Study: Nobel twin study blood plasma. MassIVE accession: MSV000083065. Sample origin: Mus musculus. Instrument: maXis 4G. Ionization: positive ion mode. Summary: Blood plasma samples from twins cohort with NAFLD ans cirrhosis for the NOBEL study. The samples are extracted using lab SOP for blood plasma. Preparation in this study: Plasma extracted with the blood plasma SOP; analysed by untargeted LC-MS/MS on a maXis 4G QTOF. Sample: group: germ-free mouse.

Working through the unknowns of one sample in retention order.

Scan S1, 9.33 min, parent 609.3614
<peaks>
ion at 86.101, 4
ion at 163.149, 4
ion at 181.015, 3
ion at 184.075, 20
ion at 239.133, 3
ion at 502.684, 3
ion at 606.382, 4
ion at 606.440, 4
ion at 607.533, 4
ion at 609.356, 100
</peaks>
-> Unknown.

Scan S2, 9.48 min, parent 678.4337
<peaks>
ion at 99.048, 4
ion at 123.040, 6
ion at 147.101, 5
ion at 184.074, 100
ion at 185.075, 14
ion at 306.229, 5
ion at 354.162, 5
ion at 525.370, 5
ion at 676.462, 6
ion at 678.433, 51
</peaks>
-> Best ion formula, uncertain: C34H65NO10P+. This scan alone may not settle the call.

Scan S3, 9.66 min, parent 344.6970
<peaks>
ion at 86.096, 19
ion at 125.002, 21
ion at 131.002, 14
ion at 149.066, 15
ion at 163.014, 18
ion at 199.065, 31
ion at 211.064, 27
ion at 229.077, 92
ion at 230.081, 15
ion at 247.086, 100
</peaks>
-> Unassigned.

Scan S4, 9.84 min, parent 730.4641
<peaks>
ion at 125.002, 3
ion at 133.085, 4
ion at 184.074, 100 (C5H15NO4P+)
ion at 254.927, 3
ion at 730.462, 23 (precursor)
</peaks>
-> C38H69NO10P+; most likely C38H68NO10P as [M+H]+. No structure assigned. Class: Glycerophospholipids.

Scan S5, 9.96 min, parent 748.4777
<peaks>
ion at 125.001, 5
ion at 184.074, 100 (C5H15NO4P+)
ion at 239.123, 3
ion at 594.717, 4
ion at 748.473, 24 (precursor)
</peaks>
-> Tentatively the lipid PC 30:3;O3 (C38H70NO11P, [M+H]+).

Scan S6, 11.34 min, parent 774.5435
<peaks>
ion at 86.097, 5 (C5H12N+)
ion at 95.089, 4
ion at 184.074, 100 (C5H15NO4P+)
ion at 385.276, 29
ion at 386.282, 9
ion at 390.278, 14
ion at 633.520, 10
ion at 772.535, 4
ion at 772.584, 8
ion at 774.547, 10 (precursor)
</peaks>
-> Best ion formula, uncertain: C45H77NO7P+. Class: Glycerophospholipids.

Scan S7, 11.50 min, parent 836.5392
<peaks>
ion at 86.098, 14
ion at 124.999, 12 (C2H6O4P+)
ion at 184.074, 100 (C5H15NO4P+)
ion at 478.325, 16
ion at 479.340, 8
ion at 550.330, 19 (C30H49NO6P+)
ion at 833.584, 8
ion at 834.566, 11
ion at 834.601, 13
ion at 836.545, 30 (precursor)
</peaks>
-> Tentatively CCCc1oc(CCCCCCCCC(=O)OCC(COP(=O)([O-])OCC[N+](C)(C)C)OC(=O)CCCC=CCC=CCC=CCC=CCCCCCO)c(C)c1C or a related isomer (C46H78NO10P, [M+H]+). Class: Glycerophospholipids. This scan alone may not settle the call.

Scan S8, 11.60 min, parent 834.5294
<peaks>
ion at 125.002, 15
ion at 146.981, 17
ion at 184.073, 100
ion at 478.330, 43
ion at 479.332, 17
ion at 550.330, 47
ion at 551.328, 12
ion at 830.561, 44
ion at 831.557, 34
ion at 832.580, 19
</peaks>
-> No confident match or formula.

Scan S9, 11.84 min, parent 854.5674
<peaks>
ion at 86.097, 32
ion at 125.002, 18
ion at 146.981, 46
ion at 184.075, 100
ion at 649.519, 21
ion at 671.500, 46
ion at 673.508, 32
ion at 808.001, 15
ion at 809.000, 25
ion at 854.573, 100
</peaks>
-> No annotation.

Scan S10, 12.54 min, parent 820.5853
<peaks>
ion at 125.001, 6
ion at 184.074, 100 (C5H15NO4P+)
ion at 185.079, 6
ion at 816.556, 3
ion at 817.576, 5
ion at 820.582, 16 (precursor)
</peaks>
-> Composition C47H83NO8P+; not identified further. Class: Glycerophospholipids. This scan alone may not settle the call.

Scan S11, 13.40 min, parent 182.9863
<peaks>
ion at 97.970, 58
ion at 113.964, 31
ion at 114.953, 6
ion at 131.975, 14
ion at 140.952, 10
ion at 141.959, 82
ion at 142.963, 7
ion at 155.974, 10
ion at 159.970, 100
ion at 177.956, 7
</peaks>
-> Reads as inorganic or metal-containing ion.
